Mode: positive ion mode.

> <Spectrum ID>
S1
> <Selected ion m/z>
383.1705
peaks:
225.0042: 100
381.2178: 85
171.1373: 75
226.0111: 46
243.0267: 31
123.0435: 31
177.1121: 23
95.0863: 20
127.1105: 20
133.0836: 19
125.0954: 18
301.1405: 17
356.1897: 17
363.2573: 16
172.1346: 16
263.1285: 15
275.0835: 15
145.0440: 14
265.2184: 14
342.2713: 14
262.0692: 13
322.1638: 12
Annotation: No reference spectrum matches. No formula scored well. Low-mass fragments fit 95.0863 C7H11+. RT = 5.1 min

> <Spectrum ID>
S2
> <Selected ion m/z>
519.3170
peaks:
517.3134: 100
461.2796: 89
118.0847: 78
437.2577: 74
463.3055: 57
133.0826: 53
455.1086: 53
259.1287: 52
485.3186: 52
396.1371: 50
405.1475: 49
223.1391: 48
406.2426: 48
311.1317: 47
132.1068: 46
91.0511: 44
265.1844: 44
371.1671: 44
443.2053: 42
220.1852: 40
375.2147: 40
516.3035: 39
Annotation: Best ion formula, uncertain: C24H48NaO10+. Another ion of the same compound would help confirm this. Some main peaks are unassigned, so the spectrum may be mixed. RT = 5.0 min

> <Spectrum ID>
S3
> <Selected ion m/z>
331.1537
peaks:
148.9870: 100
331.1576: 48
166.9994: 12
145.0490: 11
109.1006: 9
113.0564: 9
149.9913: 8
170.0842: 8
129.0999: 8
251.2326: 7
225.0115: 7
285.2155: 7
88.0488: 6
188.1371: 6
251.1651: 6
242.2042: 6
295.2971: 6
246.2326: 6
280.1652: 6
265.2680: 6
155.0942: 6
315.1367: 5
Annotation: Tentatively 2-dodecanoyloxyethanesulfonic acid, CCCCCCCCCCCC(=O)OCCS(=O)(=O)O or a related isomer (C14H28O5S, [M+Na]+). A better scan would help confirm this. Estimated probability 0.59. RT = 5.2 min.
Candidates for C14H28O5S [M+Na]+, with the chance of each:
  2-dodecanoyloxyethanesulfonic acid, CCCCCCCCCCCC(=O)OCCS(=O)(=O)O 0.59
  none of these 0.41
Fragment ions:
  331.1576 = precursor
  251.1651 = C12H27O3S+ (C2HNaO2 lost)
  166.9994 = C4H7O5S+
  148.9870 = C2H6NaO4S+
  145.0490 = C6H9O4+
  113.0564 = C4H10NaO2+
  109.1006 = C8H13+

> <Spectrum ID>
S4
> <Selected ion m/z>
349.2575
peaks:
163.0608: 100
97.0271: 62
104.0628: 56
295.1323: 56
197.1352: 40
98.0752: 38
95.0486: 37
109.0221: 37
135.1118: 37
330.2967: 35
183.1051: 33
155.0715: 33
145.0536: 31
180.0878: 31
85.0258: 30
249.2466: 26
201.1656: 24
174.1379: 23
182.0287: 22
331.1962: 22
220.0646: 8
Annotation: C18H37O6+; most likely C18H36O6 as [M+H]+. No structure assigned. RT = 5.3 min

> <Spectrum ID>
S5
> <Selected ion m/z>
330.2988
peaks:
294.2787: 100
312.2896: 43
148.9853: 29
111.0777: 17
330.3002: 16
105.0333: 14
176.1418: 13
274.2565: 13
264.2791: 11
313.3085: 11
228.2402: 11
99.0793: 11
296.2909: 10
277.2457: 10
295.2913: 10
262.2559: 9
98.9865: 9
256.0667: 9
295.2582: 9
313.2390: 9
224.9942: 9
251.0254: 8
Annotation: C19H40NO3+; most likely C19H39NO3 as [M+H]+. No structure assigned. Estimated probability 0.80. RT = 5.1 min.
Fragment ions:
  330.3002 = precursor
  312.2896 = C19H38NO2+ (H2O lost)
  294.2787 = C19H36NO+ (2 H2O lost)
  176.1418 = C12H18N+
  99.0793 = C6H11O+

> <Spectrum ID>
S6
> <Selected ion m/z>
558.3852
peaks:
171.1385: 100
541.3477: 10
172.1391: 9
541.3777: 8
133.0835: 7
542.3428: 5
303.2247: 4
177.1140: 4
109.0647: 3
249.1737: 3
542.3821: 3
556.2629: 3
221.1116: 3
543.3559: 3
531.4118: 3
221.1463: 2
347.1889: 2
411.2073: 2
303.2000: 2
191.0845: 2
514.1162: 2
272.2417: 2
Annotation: Tentatively CCCCCCCC(=O)OCCOCCOCCOCCOCCOCCOCCOCCOCCO (C26H52O11, [M+NH4]+). A better scan would help confirm this. Estimated probability 0.69. RT = 5.0 min.
Candidates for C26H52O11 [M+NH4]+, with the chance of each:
  CCCCCCCC(=O)OCCOCCOCCOCCOCCOCCOCCOCCOCCO 0.69
  CCCCC(CC)C(=O)OCCOCCOCCOCCOCCOCCOCCOCCOCCO 0.05
  none of these 0.26
Fragment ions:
  171.1385 = C10H19O2+

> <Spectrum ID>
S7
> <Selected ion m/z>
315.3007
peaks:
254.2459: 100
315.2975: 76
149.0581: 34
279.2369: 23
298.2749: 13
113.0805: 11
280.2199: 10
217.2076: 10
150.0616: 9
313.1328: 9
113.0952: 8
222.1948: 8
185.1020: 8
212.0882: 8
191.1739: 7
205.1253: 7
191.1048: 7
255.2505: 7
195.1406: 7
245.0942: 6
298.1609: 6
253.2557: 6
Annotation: Best ion formula, uncertain: C18H39N2O2+. Estimated probability 0.60. RT = 5.2 min.
Fragment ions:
  315.2975 = precursor
  298.2749 = C18H36NO2+ (NH3 lost)
  254.2459 = C16H32NO+ (C2H7NO lost)
  191.1739 = C9H23N2O2+
  113.0952 = C7H13O+

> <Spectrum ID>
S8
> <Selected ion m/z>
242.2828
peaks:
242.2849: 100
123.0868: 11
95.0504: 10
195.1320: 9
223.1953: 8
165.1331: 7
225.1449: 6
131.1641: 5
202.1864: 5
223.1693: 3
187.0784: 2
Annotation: Best ion formula, uncertain: C16H36N+. RT = 5.1 min

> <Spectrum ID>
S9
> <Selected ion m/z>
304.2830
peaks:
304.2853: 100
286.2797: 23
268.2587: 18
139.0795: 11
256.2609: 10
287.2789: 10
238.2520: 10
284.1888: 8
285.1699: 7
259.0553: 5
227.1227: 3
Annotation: Composition C17H38NO3+; not identified further. A better scan would help confirm this. RT = 5.1 min

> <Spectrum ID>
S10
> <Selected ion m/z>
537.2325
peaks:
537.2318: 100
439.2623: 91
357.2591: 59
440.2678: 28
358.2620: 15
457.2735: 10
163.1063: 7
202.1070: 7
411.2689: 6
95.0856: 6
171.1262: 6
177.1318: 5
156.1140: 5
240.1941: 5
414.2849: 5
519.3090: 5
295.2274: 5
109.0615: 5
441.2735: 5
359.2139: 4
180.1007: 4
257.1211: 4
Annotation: C22H42NaO11S+; most likely C22H42O11S as [M+Na]+. No structure assigned. A better scan would help confirm this. Estimated probability 0.70. RT = 5.2 min.
Candidates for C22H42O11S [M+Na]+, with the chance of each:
  CCCCCCCCCCOCCOCCOCCOCCOC(=O)CC(C(=O)O)S(=O)(=O)O (in silico) 0.06
  CCCCCCCCCCOCCOCCOCCOCCOC(=O)C(CC(=O)O)S(=O)(=O)O (in silico) 0.04
  O=C(CC(C(=O)O)S(=O)(=O)O)OCCCCCCCCCCCCOCCOCCOCCO 0.03
  none of these 0.87
Fragment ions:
  537.2318 = precursor
  457.2735 = C22H42NaO8+ (SO3 lost)
  439.2623 = C22H40NaO7+ (H2O4S lost)
  411.2689 = C21H40NaO6+
  357.2591 = C18H38NaO5+
  295.2274 = C18H31O3+
  177.1318 = C9H21OS+
  109.0615 = C5H10NaO+
  95.0856 = C7H11+

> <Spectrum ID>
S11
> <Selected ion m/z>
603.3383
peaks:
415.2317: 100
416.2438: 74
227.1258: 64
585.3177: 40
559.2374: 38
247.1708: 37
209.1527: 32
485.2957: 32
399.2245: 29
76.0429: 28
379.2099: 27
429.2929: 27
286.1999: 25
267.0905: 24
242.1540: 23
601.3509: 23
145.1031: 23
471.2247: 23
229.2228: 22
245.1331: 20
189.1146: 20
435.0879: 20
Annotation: Composition C30H51O12+; not identified further. A better scan would help confirm this. RT = 5.3 min

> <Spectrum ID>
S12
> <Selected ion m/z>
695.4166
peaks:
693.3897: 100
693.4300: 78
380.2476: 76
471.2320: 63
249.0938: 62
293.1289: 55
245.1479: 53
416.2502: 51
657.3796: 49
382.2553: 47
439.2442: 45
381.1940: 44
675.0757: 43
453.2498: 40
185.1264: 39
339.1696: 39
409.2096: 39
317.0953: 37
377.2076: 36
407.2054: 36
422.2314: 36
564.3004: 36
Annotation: Best ion formula, uncertain: C32H64NaO14+. Another ion of the same compound would help confirm this. RT = 5.1 min

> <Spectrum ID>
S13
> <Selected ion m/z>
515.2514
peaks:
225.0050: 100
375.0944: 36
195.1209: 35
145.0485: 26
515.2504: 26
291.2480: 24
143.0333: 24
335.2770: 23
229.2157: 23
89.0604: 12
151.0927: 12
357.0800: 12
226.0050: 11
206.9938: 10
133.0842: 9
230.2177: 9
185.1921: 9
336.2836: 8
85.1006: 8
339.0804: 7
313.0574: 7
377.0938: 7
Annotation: C22H43O11S+; most likely C22H42O11S as [M+H]+. No structure assigned. A better scan would help confirm this. Estimated probability 0.71. RT = 5.2 min.
Fragment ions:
  515.2504 = precursor
  375.0944 = C12H23O11S+
  335.2770 = C18H39O5+
  313.0574 = C10H17O9S+
  229.2157 = C14H29O2+
  225.0050 = C6H9O7S+
  145.0485 = C6H9O4+
  143.0333 = C6H7O4+
  89.0604 = C4H9O2+
  85.1006 = C6H13+

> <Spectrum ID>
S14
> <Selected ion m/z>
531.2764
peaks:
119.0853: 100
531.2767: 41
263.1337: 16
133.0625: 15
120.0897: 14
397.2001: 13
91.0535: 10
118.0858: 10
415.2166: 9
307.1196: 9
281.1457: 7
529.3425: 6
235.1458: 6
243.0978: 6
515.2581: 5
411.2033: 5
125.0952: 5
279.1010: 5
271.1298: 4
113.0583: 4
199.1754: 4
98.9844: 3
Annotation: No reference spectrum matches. No formula scored well. Low-mass fragments fit 119.0853 C9H11+, 118.0858 C5H12NO2+. RT = 5.2 min

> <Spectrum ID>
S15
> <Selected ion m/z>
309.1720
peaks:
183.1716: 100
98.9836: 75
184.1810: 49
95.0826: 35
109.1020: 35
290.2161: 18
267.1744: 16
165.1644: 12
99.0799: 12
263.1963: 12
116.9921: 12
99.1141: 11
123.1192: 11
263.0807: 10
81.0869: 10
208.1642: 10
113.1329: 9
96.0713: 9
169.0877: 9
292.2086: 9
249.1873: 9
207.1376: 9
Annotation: Best ion formula, uncertain: C14H29O5S+. A better scan would help confirm this. Some main peaks are unassigned, so the spectrum may be mixed. RT = 5.2 min

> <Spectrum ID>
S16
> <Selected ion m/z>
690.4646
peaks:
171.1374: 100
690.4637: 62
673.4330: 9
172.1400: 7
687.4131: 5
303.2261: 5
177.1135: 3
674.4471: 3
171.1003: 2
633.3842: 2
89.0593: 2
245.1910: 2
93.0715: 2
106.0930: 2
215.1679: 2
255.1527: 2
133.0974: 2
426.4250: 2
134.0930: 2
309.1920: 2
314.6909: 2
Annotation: [M+NH4]+ of C32H64O14, probably CCCCCCCC(=O)OCCOCCOCCOCCOCCOCCOCCOCCOCCOCCOCCOCCO. Likely class: Fatty Acyls. Estimated probability 0.74. RT = 5.1 min.
Candidates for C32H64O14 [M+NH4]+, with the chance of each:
  CCCCCCCC(=O)OCCOCCOCCOCCOCCOCCOCCOCCOCCOCCOCCOCCO 0.74
  none of these 0.26
Fragment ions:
  690.4637 = precursor
  673.4330 = C32H65O14+ (NH3 lost)
  171.1374 = C10H19O2+ (piece *CCOC(=O)CCCCCCC)

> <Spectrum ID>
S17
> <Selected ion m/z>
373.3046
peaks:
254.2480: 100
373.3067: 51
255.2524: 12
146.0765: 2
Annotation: Likely CCCCCCCCCCCCCC(=O)NCCN(CCO)CC(=O)O or a close isomer (C20H40N2O4, [M+H]+). Estimated probability 0.81. RT = 5.1 min.
Candidates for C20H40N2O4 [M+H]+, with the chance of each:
  CCCCCCCCCCCCCC(=O)NCCN(CCO)CC(=O)O 0.81
  none of these 0.19
Fragment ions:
  373.3067 = precursor
  254.2480 = C16H32NO+

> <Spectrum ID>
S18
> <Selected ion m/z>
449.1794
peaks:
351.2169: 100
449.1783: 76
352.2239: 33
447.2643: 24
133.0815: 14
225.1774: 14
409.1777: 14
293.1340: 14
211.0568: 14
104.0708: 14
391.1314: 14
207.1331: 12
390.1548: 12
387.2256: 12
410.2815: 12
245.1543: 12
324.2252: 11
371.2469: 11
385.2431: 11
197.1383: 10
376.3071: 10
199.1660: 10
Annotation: Composition C18H34NaO9S+; not identified further. Another ion of the same compound would help confirm this. RT = 5.1 min

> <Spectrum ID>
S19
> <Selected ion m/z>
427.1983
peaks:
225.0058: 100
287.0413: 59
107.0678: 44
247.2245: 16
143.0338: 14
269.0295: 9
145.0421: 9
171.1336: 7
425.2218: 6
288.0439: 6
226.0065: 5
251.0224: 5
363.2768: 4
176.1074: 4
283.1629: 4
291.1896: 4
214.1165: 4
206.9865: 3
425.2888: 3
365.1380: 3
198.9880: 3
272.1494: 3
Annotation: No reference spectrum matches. No formula scored well. RT = 5.1 min

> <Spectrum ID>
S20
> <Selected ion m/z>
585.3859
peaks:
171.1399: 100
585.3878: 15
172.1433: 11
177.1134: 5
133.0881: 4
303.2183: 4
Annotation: Best ion formula, uncertain: C28H57O12+. A better scan would help confirm this. Some main peaks are unassigned, so the spectrum may be mixed. RT = 5.0 min

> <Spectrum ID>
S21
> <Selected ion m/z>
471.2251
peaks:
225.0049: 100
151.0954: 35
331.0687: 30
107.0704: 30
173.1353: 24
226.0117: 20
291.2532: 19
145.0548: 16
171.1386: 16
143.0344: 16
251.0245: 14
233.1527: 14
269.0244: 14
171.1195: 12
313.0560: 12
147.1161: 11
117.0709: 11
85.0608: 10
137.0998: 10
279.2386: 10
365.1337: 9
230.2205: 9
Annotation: C20H39O10S+; most likely C20H38O10S as [M+H]+. No structure assigned. A better scan would help confirm this. Estimated probability 0.78. RT = 5.2 min.
Candidates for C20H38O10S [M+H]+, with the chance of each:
  CCCCCCCCCCOCCOCCOCCOC(=O)CC(C(=O)O)S(=O)(=O)O (in silico) 0.06
  CCCCCCCCCCOCCOCCOCCOC(=O)C(CC(=O)O)S(=O)(=O)O (in silico) 0.04
  none of these 0.90
Fragment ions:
  331.0687 = C10H19O10S+
  313.0560 = C10H17O9S+
  291.2532 = C16H35O4+
  233.1527 = C15H21O2+
  225.0049 = C6H9O7S+
  173.1353 = C10H21S+
  171.1386 = C10H19O2+
  171.1195 = C10H19S+
  151.0954 = C6H15O4+
  147.1161 = C11H15+
  143.0344 = C6H7O4+
  117.0709 = C9H9+
  107.0704 = C4H11O3+

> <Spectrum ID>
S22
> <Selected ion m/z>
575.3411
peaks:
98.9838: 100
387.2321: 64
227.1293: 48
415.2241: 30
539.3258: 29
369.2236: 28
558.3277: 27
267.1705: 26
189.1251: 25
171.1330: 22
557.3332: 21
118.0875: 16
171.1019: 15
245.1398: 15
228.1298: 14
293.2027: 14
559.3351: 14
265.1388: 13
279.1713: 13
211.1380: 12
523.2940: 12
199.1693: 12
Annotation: Composition C29H51O11+; not identified further. A better scan would help confirm this. Some main peaks are unassigned, so the spectrum may be mixed. RT = 5.2 min

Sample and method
Sample origin: Homo sapiens
Acquired on: maXis
Preparation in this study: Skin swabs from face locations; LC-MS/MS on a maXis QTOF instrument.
Treatment: Colgate facial cleanser
Time: day 1, 8 hours after first use
Material: facial skin swab
Dataset: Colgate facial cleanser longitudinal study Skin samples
